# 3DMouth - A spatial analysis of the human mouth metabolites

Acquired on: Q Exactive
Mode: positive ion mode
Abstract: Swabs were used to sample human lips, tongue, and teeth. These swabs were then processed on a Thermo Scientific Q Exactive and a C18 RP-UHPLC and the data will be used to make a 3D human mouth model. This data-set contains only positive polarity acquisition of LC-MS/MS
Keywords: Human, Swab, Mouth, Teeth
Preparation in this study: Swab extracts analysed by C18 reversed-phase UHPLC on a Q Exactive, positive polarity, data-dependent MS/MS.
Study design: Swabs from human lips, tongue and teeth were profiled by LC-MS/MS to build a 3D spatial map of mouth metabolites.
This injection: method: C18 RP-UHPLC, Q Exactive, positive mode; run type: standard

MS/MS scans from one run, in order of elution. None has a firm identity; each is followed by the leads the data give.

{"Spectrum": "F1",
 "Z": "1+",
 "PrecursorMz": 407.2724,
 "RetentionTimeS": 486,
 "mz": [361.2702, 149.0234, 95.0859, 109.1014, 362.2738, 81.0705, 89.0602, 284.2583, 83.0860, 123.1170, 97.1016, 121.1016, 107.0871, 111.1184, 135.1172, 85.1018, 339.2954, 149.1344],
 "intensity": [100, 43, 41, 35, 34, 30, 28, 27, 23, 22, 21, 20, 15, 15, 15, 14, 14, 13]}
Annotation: Fragments with one fitting formula: 135.1172 C10H15+, 121.1016 C9H13+, 109.1014 C8H13+, 97.1016 C7H13+, 95.0859 C7H11+, 89.0602 C4H9O2+, 85.1018 C6H13+, 83.0860 C6H11+, 81.0705 C6H9+.

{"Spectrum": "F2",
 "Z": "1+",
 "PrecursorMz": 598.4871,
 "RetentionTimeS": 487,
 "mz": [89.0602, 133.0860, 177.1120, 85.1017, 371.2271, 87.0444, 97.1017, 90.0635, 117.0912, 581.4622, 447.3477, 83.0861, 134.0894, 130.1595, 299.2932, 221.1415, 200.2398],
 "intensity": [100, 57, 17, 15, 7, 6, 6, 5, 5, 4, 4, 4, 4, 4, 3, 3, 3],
 "assignment": ["", "", "", "C6H13+", "C16H35O9+", "C4H7O2+", "C7H13+", "", "C6H13O2+", "C31H65O9+ loss of NH3", "", "", "", "", "", "", ""]}
Annotation: Tentatively CCCCCCCCCCCCCCCOCCOCCOCCOCCOCCOCCOCCOCCO or a related isomer (C31H64O9, [M+NH4]+). Likely class: Organooxygen compounds.
Candidates for C31H64O9 [M+NH4]+, with the chance of each: CCCCCCCCCCCCCCCOCCOCCOCCOCCOCCOCCOCCOCCO, p=0.68; none of these, p=0.32

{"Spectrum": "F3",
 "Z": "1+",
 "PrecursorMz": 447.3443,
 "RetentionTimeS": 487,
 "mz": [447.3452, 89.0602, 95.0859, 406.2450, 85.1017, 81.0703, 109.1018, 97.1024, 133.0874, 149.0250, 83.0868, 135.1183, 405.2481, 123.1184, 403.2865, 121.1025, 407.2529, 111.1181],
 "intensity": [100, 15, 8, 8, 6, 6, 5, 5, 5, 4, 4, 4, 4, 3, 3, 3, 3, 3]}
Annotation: Best ion formula, uncertain: C26H48NaO4+.

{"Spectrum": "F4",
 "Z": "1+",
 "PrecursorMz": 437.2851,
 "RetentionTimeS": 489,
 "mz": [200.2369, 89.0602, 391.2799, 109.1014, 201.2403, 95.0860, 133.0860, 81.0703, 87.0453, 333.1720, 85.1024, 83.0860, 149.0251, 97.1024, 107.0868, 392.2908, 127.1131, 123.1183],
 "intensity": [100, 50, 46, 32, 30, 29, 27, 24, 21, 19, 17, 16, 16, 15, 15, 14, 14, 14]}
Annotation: Tentative formulas, best first: C20H41N2O8+, score 0.68. Top candidate: [M+H]+ of C20H40N2O8. If C20H41N2O8+: assigned ions: 391.2799 C19H39N2O6+, 200.2369 C13H30N+, 133.0860 C6H13O3+, 109.1014 C8H13+, 95.0860 C7H11+, 89.0602 C4H9O2+, 83.0860 C6H11+, 81.0703 C6H9+. Losses from the precursor: CH2O2 to 391.2799.

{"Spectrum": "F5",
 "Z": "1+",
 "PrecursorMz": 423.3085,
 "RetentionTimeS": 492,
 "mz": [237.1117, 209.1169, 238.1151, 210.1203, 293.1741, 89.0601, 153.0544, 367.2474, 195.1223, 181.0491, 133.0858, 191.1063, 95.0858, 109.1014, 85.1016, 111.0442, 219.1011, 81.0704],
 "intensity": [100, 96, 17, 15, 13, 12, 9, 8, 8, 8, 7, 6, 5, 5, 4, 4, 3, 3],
 "assignment": ["C13H17O4+ loss of C12H26O", "C12H17O3+", "", "", "C17H25O4+ loss of C8H18O", "", "C8H9O3+", "C21H35O5+ loss of C4H8", "C8H19O5+", "C9H9O4+", "", "C12H15O2+", "C7H11+", "C8H13+", "C6H13+", "", "", ""]}
Annotation: C25H43O5+; most likely C25H42O5 as [M+H]+. No structure assigned.

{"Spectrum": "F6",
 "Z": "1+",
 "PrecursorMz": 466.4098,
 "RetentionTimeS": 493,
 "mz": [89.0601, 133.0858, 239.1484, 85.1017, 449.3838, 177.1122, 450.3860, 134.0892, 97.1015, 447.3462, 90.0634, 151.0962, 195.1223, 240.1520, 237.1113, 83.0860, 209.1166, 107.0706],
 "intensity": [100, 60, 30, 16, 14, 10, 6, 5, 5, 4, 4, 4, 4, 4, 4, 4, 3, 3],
 "assignment": ["", "", "C10H23O6+", "C6H13+", "C25H53O6+ loss of NH3", "", "", "", "C7H13+", "", "", "", "", "", "", "", "", ""]}
Annotation: Tentatively CCCCCCCCCCCCCCCOCCOCCOCCOCCOCCO or a related isomer (C25H52O6, [M+NH4]+). Likely class: Organooxygen compounds.
Candidates for C25H52O6 [M+NH4]+, with the chance of each: CCCCCCCCCCCCCCCOCCOCCOCCOCCOCCO, p=0.53; none of these, p=0.47

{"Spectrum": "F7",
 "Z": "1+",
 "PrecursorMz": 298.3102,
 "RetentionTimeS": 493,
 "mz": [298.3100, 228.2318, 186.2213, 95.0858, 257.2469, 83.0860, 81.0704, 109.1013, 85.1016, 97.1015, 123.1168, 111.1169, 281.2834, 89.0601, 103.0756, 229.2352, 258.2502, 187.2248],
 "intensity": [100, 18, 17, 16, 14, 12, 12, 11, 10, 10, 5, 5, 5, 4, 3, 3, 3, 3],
 "assignment": ["C19H40NO+ precursor", "C14H30NO+ loss of C5H10", "C12H28N+ loss of C7H12O", "C7H11+", "", "C6H11+", "C6H9+", "C8H13+ loss of C11H27NO", "C6H13+", "C7H13+", "", "C8H15+ loss of C11H25NO", "C19H37O+ loss of NH3", "", "", "", "", ""]}
Annotation: [M+H]+ of C19H39NO; probably amylamine-C14:0, CCCCCCCCCCCCCC(=O)NCCCCC or a near isomer.
Candidates for C19H39NO [M+H]+, with the chance of each: amylamine-C14:0, CCCCCCCCCCCCCC(=O)NCCCCC, p=0.73; none of these, p=0.27

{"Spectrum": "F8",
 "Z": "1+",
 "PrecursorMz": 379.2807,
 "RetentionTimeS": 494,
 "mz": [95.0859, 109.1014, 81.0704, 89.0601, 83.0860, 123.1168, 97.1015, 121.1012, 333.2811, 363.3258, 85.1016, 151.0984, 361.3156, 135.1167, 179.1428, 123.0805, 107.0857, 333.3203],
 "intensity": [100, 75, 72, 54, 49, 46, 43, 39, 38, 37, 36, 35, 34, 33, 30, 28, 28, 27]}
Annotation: Fragments with one fitting formula: 151.0984 C7H11N4+, 135.1167 C10H15+, 123.0805 C8H11O+, 121.1012 C9H13+, 109.1014 C8H13+, 107.0857 C8H11+, 97.1015 C7H13+, 95.0859 C7H11+, 89.0601 C4H9O2+, 85.1016 C6H13+, 83.0860 C6H11+, 81.0704 C6H9+.

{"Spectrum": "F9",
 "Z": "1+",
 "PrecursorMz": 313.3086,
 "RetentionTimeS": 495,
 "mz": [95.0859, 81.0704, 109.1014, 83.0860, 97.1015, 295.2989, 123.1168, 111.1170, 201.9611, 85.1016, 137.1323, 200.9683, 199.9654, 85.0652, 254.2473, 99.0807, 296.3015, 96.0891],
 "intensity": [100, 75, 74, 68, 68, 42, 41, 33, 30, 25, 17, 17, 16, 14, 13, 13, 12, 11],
 "assignment": ["C7H11+", "C6H9+", "C8H13+", "C6H11+", "C7H13+", "C20H39O+ loss of H2O", "", "C8H15+", "", "C6H13+", "C10H17+ loss of C10H24O2", "", "", "C5H9O+", "", "C6H11O+", "", ""]}
Annotation: C20H41O2+; most likely C20H40O2 as [M+H]+. No structure assigned.

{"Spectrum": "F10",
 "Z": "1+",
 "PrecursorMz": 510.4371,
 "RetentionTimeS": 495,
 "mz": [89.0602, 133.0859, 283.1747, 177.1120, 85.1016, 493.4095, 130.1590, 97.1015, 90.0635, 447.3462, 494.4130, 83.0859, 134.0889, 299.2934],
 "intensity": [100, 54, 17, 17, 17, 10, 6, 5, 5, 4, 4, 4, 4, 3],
 "assignment": ["", "", "C12H27O7+", "", "C6H13+", "C27H57O7+ loss of NH3", "", "C7H13+", "", "", "", "", "", ""]}
Annotation: Tentatively CCCCCCCCCCCCCCCOCCOCCOCCOCCOCCOCCO or a related isomer (C27H56O7, [M+NH4]+).
Candidates for C27H56O7 [M+NH4]+, with the chance of each: CCCCCCCCCCCCCCCOCCOCCOCCOCCOCCOCCO, p=0.51; none of these, p=0.49

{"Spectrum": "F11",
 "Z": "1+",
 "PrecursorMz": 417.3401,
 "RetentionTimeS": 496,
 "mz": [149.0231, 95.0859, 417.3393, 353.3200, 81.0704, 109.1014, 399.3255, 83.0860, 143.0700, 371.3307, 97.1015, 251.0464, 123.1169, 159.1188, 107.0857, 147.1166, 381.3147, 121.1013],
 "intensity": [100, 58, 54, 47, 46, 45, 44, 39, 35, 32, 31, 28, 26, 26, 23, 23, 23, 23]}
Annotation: Fragments with one fitting formula: 147.1166 C11H15+, 121.1013 C9H13+, 109.1014 C8H13+, 107.0857 C8H11+, 97.1015 C7H13+, 95.0859 C7H11+, 83.0860 C6H11+, 81.0704 C6H9+.

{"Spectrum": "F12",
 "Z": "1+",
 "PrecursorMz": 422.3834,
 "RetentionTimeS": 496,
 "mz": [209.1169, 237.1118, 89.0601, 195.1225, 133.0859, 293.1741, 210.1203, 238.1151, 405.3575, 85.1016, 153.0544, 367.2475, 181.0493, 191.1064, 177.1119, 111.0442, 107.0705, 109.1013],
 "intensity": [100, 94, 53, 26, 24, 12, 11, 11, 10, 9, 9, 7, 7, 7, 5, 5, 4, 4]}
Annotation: C23H52NO5+; most likely C23H48O5 as [M+NH4]+. No structure assigned.

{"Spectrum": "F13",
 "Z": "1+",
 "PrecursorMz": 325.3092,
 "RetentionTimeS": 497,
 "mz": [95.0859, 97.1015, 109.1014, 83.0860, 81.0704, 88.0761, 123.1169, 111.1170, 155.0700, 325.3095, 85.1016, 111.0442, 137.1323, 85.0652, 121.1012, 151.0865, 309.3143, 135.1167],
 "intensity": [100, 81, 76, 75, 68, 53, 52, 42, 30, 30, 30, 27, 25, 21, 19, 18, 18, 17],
 "assignment": ["C7H11+", "C7H13+", "C8H13+", "C6H11+", "C6H9+", "", "", "C8H15+", "", "C21H41O2+ precursor", "C6H13+", "", "C10H17+ loss of C11H24O2", "C5H9O+", "C9H13+", "", "", "C10H15+ loss of C11H26O2"]}
Annotation: C21H41O2+; most likely C21H40O2 as [M+H]+. No structure assigned.

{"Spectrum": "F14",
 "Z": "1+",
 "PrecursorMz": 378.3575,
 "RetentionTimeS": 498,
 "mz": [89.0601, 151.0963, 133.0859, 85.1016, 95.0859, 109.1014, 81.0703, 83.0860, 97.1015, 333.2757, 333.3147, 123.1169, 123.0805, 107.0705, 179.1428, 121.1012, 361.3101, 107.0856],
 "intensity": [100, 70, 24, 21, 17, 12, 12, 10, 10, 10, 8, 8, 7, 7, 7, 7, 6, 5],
 "assignment": ["", "C6H15O4+", "", "C6H13+", "C7H11+", "C8H13+", "C6H9+", "C6H11+", "C7H13+", "", "", "", "C8H11O+", "C4H11O3+", "C12H19O+ loss of C9H29NO3", "C9H13+", "", "C8H11+"]}
Annotation: Tentatively 2-[2-(2-pentadecoxyethoxy)ethoxy]ethanol, CCCCCCCCCCCCCCCOCCOCCOCCO or a related isomer (C21H44O4, [M+NH4]+). Likely class: Organooxygen compounds.
Candidates for C21H44O4 [M+NH4]+, with the chance of each: 2-[2-(2-pentadecoxyethoxy)ethoxy]ethanol, CCCCCCCCCCCCCCCOCCOCCOCCO, p=0.61; none of these, p=0.39

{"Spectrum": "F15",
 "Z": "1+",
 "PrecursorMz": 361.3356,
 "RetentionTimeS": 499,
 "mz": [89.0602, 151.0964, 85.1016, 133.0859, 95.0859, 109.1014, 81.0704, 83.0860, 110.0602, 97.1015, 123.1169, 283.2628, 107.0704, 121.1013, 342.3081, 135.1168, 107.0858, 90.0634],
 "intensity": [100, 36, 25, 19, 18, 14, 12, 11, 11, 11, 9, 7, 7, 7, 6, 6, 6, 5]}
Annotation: Fragments with one fitting formula: 135.1168 C10H15+, 133.0859 C6H13O3+, 121.1013 C9H13+, 110.0602 C6H8NO+, 109.1014 C8H13+, 107.0858 C8H11+, 107.0704 C4H11O3+, 97.1015 C7H13+, 95.0859 C7H11+, 89.0602 C4H9O2+, 85.1016 C6H13+, 83.0860 C6H11+, 81.0704 C6H9+.

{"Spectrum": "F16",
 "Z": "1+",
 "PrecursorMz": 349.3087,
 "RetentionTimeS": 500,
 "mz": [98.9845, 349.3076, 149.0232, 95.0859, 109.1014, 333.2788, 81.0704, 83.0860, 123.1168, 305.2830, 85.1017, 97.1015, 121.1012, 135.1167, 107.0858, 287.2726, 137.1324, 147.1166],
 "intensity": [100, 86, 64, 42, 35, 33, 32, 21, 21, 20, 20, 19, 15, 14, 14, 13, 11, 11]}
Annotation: Fragments with one fitting formula: 147.1166 C11H15+, 137.1324 C10H17+, 135.1167 C10H15+, 121.1012 C9H13+, 109.1014 C8H13+, 107.0858 C8H11+, 97.1015 C7H13+, 95.0859 C7H11+, 85.1017 C6H13+, 83.0860 C6H11+, 81.0704 C6H9+.

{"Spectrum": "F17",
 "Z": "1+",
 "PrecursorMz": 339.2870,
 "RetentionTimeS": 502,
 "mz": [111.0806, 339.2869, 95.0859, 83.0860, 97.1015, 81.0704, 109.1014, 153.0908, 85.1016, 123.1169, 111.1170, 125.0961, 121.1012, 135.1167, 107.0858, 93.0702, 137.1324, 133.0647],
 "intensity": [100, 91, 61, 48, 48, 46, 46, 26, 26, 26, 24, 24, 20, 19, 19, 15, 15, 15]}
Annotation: Tentative formulas, best first: C19H40NaO3+, score 0.17. Fragments with one fitting formula: 137.1324 C10H17+, 135.1167 C10H15+, 125.0961 C8H13O+, 121.1012 C9H13+, 111.1170 C8H15+, 111.0806 C7H11O+, 109.1014 C8H13+, 107.0858 C8H11+, 97.1015 C7H13+, 95.0859 C7H11+, 93.0702 C7H9+, 85.1016 C6H13+, 83.0860 C6H11+, 81.0704 C6H9+.

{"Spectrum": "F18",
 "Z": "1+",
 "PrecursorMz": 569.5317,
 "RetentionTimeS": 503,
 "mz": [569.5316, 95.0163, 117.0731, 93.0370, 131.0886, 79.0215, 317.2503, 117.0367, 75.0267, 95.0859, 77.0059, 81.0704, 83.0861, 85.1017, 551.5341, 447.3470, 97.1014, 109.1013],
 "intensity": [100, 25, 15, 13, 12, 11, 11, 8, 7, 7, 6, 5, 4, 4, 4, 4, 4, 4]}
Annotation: Fragments with one fitting formula: 109.1013 C8H13+, 97.1014 C7H13+, 95.0859 C7H11+, 85.1017 C6H13+, 83.0861 C6H11+, 81.0704 C6H9+.

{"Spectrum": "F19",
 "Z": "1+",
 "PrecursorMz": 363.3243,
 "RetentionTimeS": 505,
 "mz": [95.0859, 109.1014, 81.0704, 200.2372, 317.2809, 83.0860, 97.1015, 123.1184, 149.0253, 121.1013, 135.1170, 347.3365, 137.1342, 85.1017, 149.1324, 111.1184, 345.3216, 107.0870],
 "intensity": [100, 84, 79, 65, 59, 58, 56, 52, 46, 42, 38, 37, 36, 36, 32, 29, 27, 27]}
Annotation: Tentative formulas, best first: C24H43O2+, score 0.12. Fragments with one fitting formula: 149.1324 C11H17+, 135.1170 C10H15+, 121.1013 C9H13+, 109.1014 C8H13+, 97.1015 C7H13+, 95.0859 C7H11+, 85.1017 C6H13+, 83.0860 C6H11+, 81.0704 C6H9+.

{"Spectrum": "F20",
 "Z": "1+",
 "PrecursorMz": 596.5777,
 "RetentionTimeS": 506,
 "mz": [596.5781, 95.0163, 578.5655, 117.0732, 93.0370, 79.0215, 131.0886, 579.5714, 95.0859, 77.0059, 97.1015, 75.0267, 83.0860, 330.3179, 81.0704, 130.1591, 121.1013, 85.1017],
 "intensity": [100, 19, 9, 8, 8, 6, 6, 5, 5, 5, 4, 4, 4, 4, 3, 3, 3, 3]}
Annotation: Fragments with one fitting formula: 130.1591 C8H20N+, 121.1013 C9H13+, 97.1015 C7H13+, 95.0859 C7H11+, 85.1017 C6H13+, 83.0860 C6H11+, 81.0704 C6H9+.

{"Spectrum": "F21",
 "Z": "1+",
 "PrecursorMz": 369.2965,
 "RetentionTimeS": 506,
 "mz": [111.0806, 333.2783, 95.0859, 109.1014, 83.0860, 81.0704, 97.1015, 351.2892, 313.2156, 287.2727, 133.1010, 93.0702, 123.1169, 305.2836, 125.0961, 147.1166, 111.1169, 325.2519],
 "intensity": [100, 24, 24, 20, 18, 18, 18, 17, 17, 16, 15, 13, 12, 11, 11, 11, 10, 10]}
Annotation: Tentative formulas, best first: C20H42NaO4+, score 0.08. Fragments with one fitting formula: 147.1166 C11H15+, 133.1010 C10H13+, 125.0961 C8H13O+, 111.1169 C8H15+, 111.0806 C7H11O+, 109.1014 C8H13+, 97.1015 C7H13+, 95.0859 C7H11+, 93.0702 C7H9+, 83.0860 C6H11+, 81.0704 C6H9+.

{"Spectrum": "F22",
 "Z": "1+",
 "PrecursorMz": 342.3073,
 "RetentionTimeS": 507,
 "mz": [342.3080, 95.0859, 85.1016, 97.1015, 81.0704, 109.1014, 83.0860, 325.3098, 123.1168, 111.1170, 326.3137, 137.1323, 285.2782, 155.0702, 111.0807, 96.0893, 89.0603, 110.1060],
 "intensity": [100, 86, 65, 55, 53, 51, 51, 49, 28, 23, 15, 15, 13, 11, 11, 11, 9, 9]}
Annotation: Best ion formula, uncertain: C21H41O3+. The selected precursor is its M+1 isotope peak.

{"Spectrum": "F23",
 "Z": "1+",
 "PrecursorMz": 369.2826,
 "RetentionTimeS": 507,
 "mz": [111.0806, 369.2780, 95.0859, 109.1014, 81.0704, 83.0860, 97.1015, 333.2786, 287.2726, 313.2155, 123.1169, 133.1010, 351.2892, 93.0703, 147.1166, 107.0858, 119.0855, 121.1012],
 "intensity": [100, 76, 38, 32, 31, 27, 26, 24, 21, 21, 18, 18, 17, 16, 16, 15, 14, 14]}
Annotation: Tentative formulas, best first: C22H41O2S+, score 0.18. Fragments with one fitting formula: 147.1166 C11H15+, 133.1010 C10H13+, 121.1012 C9H13+, 119.0855 C9H11+, 111.0806 C7H11O+, 109.1014 C8H13+, 107.0858 C8H11+, 97.1015 C7H13+, 95.0859 C7H11+, 93.0703 C7H9+, 83.0860 C6H11+, 81.0704 C6H9+.

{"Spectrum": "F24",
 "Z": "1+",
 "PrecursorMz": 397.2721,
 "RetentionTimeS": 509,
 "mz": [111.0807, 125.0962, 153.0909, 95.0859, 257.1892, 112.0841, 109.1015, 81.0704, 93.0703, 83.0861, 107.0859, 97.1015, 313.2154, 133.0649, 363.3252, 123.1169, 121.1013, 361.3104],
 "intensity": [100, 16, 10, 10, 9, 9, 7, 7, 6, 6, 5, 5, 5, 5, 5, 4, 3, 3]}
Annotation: Tentative formulas, best first: C26H37O3+, score 0.20. Fragments with one fitting formula: 125.0962 C8H13O+, 111.0807 C7H11O+, 109.1015 C8H13+, 107.0859 C8H11+, 95.0859 C7H11+, 93.0703 C7H9+, 83.0861 C6H11+, 81.0704 C6H9+.

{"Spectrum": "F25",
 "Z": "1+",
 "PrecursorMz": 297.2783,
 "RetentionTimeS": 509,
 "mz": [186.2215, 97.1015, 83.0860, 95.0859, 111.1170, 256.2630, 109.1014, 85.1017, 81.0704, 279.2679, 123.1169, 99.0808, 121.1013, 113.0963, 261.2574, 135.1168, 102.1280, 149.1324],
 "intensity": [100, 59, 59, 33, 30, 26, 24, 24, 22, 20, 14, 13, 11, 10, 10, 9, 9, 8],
 "assignment": ["", "C7H13+", "C6H11+", "C7H11+", "C8H15+ loss of C11H22O2", "", "C8H13+ loss of C11H24O2", "C6H13+", "C6H9+", "C19H35O+ loss of H2O", "", "C6H11O+ loss of C13H26O", "C9H13+ loss of C10H24O2", "C7H13O+ loss of C12H24O", "C19H33+ loss of 2 H2O", "C10H15+ loss of C9H22O2", "", "C11H17+ loss of C8H20O2"]}
Annotation: C19H37O2+; most likely C19H36O2 as [M+H]+. No structure assigned.
